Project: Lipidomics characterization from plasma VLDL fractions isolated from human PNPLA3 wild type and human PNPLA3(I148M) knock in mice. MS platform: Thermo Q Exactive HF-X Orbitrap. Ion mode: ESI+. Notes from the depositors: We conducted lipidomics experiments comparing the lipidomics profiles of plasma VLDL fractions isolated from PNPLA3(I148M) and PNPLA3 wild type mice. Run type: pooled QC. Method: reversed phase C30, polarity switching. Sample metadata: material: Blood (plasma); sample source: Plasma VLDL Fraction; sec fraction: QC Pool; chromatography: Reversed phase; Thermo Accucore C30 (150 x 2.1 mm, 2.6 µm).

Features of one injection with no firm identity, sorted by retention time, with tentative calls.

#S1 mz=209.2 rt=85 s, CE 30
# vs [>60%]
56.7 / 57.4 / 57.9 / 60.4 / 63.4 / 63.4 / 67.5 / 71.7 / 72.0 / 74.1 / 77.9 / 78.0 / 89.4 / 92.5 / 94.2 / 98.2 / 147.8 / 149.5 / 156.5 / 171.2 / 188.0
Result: Ion formula probably C13H21O2+. A better scan would help confirm this. The spectrum may be mixed.

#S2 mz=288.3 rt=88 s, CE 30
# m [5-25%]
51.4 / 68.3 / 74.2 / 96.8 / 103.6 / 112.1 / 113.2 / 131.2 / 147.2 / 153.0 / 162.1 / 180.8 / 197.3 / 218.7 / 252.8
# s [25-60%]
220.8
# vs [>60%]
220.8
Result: Ion formula probably C17H38NO2+. A better scan would help confirm this.

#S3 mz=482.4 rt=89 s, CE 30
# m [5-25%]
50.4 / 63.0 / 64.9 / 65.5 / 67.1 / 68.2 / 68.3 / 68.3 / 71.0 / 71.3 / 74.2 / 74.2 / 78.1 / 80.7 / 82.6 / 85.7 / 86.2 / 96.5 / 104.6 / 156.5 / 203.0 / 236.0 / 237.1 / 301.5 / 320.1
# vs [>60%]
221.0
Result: Composition C25H56NO7+; not identified further. A better scan would help confirm this.

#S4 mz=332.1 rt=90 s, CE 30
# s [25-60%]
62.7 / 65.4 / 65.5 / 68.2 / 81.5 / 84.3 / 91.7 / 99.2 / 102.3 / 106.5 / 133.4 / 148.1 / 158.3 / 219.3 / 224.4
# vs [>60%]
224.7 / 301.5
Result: Composition C18H22NO5+; not identified further. A better scan would help confirm this.

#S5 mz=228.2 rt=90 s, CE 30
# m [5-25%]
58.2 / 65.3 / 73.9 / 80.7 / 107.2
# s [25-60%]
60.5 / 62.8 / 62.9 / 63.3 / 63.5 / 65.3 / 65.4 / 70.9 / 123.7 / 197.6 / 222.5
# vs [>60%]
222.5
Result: Ion formula probably C13H26NO2+. A better scan would help confirm this. The spectrum may be mixed.

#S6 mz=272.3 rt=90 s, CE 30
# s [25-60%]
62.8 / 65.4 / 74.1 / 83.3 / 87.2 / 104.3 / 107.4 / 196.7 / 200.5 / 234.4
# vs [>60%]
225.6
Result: Ion formula probably C16H34NO2+. A better scan would help confirm this.

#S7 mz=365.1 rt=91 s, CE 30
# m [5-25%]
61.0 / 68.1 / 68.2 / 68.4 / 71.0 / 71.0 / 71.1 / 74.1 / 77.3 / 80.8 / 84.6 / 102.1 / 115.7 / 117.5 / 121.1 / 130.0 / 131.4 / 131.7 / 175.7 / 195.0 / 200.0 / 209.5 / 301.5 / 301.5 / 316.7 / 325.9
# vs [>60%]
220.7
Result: Ion formula probably C20H22NaO5+. This ion alone may not settle the call.

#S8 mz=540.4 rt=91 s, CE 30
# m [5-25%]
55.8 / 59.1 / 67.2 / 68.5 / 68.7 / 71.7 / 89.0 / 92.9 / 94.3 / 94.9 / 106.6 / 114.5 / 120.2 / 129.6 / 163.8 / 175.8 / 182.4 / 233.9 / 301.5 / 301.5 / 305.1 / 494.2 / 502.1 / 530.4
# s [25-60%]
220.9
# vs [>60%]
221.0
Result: Composition C28H62NO8+; not identified further. A better scan would help confirm this.
